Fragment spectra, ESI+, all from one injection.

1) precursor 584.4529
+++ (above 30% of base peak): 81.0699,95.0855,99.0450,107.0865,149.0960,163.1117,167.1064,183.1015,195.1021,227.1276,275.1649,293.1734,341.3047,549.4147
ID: Tentative composition C33H62NO7+. (p = 0.58). tR 5.9 min.
Annotated peaks: 549.4147 = C33H57O6+ (H2O + NH3 lost); 341.3047 = C21H41O3+; 293.1734 = C17H25O4+; 275.1649 = C17H23O3+; 227.1276 = C12H19O4+; 195.1021 = C11H15O3+; 183.1015 = C10H15O3+; 167.1064 = C10H15O2+; 163.1117 = C11H15O+; 149.0960 = C10H13O+; 107.0865 = C8H11+; 99.0450 = C5H7O2+; 95.0855 = C7H11+; 81.0699 = C6H9+

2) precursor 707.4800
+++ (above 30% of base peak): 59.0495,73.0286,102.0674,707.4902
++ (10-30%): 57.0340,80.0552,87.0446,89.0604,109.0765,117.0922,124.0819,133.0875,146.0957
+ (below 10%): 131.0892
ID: Low-mass fragments fit 146.0957 C10H12N+, 109.0765 C6H9N2+, 89.0604 C4H9O2+, 87.0446 C4H7O2+, 73.0286 C3H5O2+, 59.0495 C3H7O+, 57.0340 C3H5O+. Often a marker: 89.0604 (polyethylene glycol unit); isomers are possible. tR 5.9 min.

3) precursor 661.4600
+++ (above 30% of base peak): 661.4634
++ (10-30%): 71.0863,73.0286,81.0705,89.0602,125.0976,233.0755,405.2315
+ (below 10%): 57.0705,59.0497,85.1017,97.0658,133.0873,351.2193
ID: Low-mass fragments fit 97.0658 C6H9O+, 89.0602 C4H9O2+, 85.1017 C6H13+, 81.0705 C6H9+, 73.0286 C3H5O2+, 71.0863 C5H11+, 59.0497 C3H7O+, 57.0705 C4H9+. Often a marker: 89.0602 (polyethylene glycol unit); isomers are possible. tR 5.9 min.

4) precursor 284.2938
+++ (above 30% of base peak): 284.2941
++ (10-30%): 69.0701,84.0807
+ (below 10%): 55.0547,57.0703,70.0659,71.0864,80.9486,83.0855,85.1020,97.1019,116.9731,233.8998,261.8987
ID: Likely formula C18H37NO ([M+H]+, ion C18H38NO+). (p = 0.85). tR 5.9 min.
Ranked candidates for C18H37NO [M+H]+: 18% N-octadecylidenehydroxylamine, CCCCCCCCCCCCCCCCCC=NO; 82% none of these
Annotated peaks: 284.2941 = C18H38NO+ (precursor); 97.1019 = C7H13+; 85.1020 = C6H13+; 84.0807 = C5H10N+; 83.0855 = C6H11+; 71.0864 = C5H11+; 70.0659 = C4H8N+; 69.0701 = C5H9+; 57.0703 = C4H9+; 55.0547 = C4H7+

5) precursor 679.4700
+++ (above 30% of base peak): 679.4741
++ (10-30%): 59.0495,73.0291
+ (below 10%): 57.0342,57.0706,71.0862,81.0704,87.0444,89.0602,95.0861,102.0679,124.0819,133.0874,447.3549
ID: Low-mass fragments fit 95.0861 C7H11+, 89.0602 C4H9O2+, 87.0444 C4H7O2+, 81.0704 C6H9+, 73.0291 C3H5O2+, 71.0862 C5H11+, 59.0495 C3H7O+, 57.0706 C4H9+, 57.0342 C3H5O+. Often a marker: 89.0602 (polyethylene glycol unit); isomers are possible. tR 6.0 min.

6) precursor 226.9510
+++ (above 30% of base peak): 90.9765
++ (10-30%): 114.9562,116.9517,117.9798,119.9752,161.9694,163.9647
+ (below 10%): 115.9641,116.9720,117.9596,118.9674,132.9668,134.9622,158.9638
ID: Reads as inorganic or metal-containing ion. (p = 0.80). tR 6.0 min.

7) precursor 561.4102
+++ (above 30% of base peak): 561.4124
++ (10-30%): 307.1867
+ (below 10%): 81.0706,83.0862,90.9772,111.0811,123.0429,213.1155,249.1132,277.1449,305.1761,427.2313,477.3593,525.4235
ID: Low-mass fragments fit 111.0811 C7H11O+, 83.0862 C6H11+, 81.0706 C6H9+. Tentative formulas, best first: C29H57N2O8+, score 0.10. tR 6.0 min.

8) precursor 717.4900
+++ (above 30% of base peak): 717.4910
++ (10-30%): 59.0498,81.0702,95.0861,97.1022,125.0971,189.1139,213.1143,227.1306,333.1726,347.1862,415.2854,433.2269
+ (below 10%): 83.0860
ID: Low-mass fragments fit 97.1022 C7H13+, 95.0861 C7H11+, 83.0860 C6H11+, 81.0702 C6H9+, 59.0498 C3H7O+. tR 6.0 min.

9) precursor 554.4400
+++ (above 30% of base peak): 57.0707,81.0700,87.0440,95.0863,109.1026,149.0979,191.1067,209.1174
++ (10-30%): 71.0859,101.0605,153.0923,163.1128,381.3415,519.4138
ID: Low-mass fragments fit 163.1128 C11H15O+, 101.0605 C5H9O2+, 95.0863 C7H11+, 87.0440 C4H7O2+, 81.0700 C6H9+, 71.0859 C5H11+, 57.0707 C4H9+. tR 6.0 min.

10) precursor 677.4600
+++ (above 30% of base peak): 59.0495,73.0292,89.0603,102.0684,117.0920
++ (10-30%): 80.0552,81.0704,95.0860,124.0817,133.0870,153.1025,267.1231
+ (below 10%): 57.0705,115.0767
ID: Low-mass fragments fit 117.0920 C6H13O2+, 95.0860 C7H11+, 89.0603 C4H9O2+, 81.0704 C6H9+, 73.0292 C3H5O2+, 59.0495 C3H7O+, 57.0705 C4H9+. Often a marker: 89.0603 (polyethylene glycol unit); isomers are possible. tR 6.0 min.

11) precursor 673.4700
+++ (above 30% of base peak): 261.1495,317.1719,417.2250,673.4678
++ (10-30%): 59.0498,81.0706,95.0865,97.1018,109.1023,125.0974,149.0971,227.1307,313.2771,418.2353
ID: Low-mass fragments fit 149.0971 C10H13O+, 97.1018 C7H13+, 95.0865 C7H11+, 81.0706 C6H9+, 59.0498 C3H7O+. tR 6.0 min.

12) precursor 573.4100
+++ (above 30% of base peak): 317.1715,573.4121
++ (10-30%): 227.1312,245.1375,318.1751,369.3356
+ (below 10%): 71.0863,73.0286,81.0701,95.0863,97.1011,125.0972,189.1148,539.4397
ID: Likely formula C33H58O6 ([M+Na]+, ion C33H58NaO6+). (p = 0.88). tR 6.0 min.
Annotated peaks: 573.4121 = C33H58NaO6+ (precursor); 369.3356 = C23H45O3+; 317.1715 = C17H26NaO4+; 97.1011 = C7H13+; 95.0863 = C7H11+; 81.0701 = C6H9+; 73.0286 = C3H5O2+; 71.0863 = C5H11+

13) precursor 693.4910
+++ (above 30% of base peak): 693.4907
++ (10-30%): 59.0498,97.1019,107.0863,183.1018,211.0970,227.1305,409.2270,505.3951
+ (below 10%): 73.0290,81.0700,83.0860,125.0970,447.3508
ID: Tentative composition C38H70NaO9+. tR 6.0 min.
Annotated peaks: 693.4907 = C38H70NaO9+ (precursor); 211.0970 = C11H15O4+; 183.1018 = C10H15O3+; 107.0863 = C8H11+; 97.1019 = C7H13+; 83.0860 = C6H11+; 81.0700 = C6H9+; 73.0290 = C3H5O2+; 59.0498 = C3H7O+

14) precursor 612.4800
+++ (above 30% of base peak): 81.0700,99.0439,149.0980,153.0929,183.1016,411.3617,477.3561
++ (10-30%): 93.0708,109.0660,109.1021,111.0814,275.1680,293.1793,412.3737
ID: The ion is C35H66NO7+. Class: Fatty Acyls. (p = 0.94). tR 6.0 min.
Annotated peaks: 293.1793 = C20H23NO+•; 275.1680 = C20H21N+•; 183.1016 = C10H15O3+; 111.0814 = C7H11O+; 109.1021 = C8H13+; 99.0439 = C5H7O2+; 93.0708 = C7H9+; 81.0700 = C6H9+

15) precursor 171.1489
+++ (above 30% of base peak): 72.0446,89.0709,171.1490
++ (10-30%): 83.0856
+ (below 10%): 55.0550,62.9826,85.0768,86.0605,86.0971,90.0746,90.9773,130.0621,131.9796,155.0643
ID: Likely formula C9H18N2O ([M+H]+, ion C9H19N2O+). (p = 0.89). tR 6.0 min.
Ranked candidates for C9H18N2O [M+H]+: 28% 3-Cyclohexyl-1,1-dimethylurea, CN(C)C(=O)NC1CCCCC1; 72% none of these
Annotated peaks: 171.1490 = C9H19N2O+ (precursor); 89.0709 = C3H9N2O+ (C6H10 lost); 83.0856 = C6H11+ (C3H8N2O lost); 72.0446 = C3H6NO+ (C6H13N lost); 55.0550 = C4H7+

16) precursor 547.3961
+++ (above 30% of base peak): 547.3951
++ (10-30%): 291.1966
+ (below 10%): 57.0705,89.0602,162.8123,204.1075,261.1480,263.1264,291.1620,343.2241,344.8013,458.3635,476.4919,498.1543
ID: Low-mass fragments fit 89.0602 C4H9O2+, 57.0705 C4H9+. Often a marker: 89.0602 (polyethylene glycol unit); isomers are possible. tR 6.0 min.

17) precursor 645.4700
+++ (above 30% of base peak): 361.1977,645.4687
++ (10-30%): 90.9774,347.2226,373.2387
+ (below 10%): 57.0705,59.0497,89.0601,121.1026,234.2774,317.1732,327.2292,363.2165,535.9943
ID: Low-mass fragments fit 89.0601 C4H9O2+, 59.0497 C3H7O+, 57.0705 C4H9+. tR 6.1 min.

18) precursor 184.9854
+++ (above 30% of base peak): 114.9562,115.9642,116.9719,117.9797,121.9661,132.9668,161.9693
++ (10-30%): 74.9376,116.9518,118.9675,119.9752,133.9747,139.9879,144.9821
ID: Reads as inorganic or metal-containing ion. (p = 0.80). tR 6.1 min.

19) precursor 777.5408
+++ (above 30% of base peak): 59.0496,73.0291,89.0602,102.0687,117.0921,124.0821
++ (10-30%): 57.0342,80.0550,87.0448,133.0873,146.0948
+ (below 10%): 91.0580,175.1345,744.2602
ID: Tentative composition C45H78O8P+. This ion alone may not settle the call. (p = 0.66). tR 6.1 min.
Annotated peaks: 87.0448 = C4H7O2+; 73.0291 = C3H5O2+; 59.0496 = C3H7O+; 57.0342 = C3H5O+

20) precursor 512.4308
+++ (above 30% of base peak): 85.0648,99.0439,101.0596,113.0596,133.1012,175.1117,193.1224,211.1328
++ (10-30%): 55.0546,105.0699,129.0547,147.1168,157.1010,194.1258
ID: Likely formula C30H54O5 ([M+NH4]+, ion C30H58NO5+). (p = 0.77). tR 6.1 min.
Annotated peaks: 211.1328 = C12H19O3+; 193.1224 = C12H17O2+; 175.1117 = C12H15O+; 157.1010 = C12H13+; 147.1168 = C11H15+; 133.1012 = C10H13+; 129.0547 = C6H9O3+; 113.0596 = C6H9O2+; 105.0699 = C8H9+; 101.0596 = C5H9O2+; 99.0439 = C5H7O2+; 85.0648 = C5H9O+; 55.0546 = C4H7+

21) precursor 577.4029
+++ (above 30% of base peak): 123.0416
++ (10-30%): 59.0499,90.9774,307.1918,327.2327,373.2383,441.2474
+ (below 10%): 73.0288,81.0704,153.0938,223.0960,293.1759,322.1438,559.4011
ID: Low-mass fragments fit 81.0704 C6H9+, 73.0288 C3H5O2+, 59.0499 C3H7O+. tR 6.1 min.

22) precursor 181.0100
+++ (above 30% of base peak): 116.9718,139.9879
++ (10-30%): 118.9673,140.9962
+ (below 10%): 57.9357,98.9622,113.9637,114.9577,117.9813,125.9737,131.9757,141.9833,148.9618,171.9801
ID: Reads as inorganic or metal-containing ion. A better scan would help confirm this. (p = 0.67). tR 6.1 min.

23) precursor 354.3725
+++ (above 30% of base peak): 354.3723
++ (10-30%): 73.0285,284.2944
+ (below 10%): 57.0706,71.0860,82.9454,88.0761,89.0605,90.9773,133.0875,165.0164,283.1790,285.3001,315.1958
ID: Tentative composition C23H48NO+. A better scan would help confirm this. tR 6.1 min.

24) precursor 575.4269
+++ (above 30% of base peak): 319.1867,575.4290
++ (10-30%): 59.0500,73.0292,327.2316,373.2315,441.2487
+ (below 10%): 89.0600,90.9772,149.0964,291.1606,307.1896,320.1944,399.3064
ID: Tentative composition C35H59O6+. tR 6.1 min.

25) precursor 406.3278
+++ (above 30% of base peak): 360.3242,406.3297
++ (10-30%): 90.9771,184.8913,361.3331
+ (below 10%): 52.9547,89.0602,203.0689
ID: Losses from the precursor: CH2O2 to 360.3242. Low-mass fragments fit 89.0602 C4H9O2+. tR 6.1 min.

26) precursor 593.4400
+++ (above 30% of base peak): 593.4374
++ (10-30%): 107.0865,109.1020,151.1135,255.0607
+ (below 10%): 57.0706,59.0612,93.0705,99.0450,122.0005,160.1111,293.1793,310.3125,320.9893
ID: Low-mass fragments fit 109.1020 C8H13+, 107.0865 C8H11+, 99.0450 C5H7O2+, 93.0705 C7H9+, 59.0612 C2H7N2+, 57.0706 C4H9+. tR 6.1 min.

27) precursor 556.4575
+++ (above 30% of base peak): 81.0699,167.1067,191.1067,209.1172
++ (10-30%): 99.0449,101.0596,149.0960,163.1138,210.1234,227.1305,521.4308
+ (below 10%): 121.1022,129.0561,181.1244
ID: Likely formula C32H58O6 ([M+NH4]+, ion C32H62NO6+). (p = 0.80). tR 6.2 min.
Annotated peaks: 227.1305 = C15H17NO+•; 209.1172 = C12H17O3+; 191.1067 = C12H15O2+; 167.1067 = C10H15O2+; 149.0960 = C10H13O+; 121.1022 = C9H13+; 101.0596 = C5H9O2+; 99.0449 = C5H7O2+; 81.0699 = C6H9+

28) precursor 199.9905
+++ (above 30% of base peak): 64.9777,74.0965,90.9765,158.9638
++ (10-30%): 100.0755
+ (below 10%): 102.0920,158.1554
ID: Reads as inorganic or metal-containing ion. (p = 0.80). tR 6.2 min.

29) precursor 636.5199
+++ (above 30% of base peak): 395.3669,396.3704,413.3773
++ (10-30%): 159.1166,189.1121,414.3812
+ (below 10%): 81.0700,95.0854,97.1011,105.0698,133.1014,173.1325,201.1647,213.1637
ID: Likely formula C38H66O6 ([M+NH4]+, ion C38H70NO6+). tR 6.2 min.

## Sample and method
Organism or sample type: Homo sapiens
MS platform: Q Exactive
Preparation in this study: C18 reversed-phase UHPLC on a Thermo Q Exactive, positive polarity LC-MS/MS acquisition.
Method: C18 RP-UHPLC, positive mode, Q Exactive
Material: feces
Title: ONR HumanStudy
Keywords: Sleep
MassIVE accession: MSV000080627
